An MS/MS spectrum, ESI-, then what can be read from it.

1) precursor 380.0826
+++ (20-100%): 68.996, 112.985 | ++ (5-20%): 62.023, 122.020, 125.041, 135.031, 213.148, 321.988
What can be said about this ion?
Likely Adenosine, Nc1ncnc2c1ncn2C1OC(CO)C(O)C1O (C10H13N5O4, [M+CF3COO]-). Another ion of the same compound would help confirm this. Confidence 0.72. It comes off at 295 s. Collision energy 57.

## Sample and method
Source: Homo sapiens
Instrument: Thermo Q Exactive HF hybrid Orbitrap
This injection: time: 4 days; material: A549 cells; treatment: mock infection (DMEM only); strain: A549; genotype: Human
Title: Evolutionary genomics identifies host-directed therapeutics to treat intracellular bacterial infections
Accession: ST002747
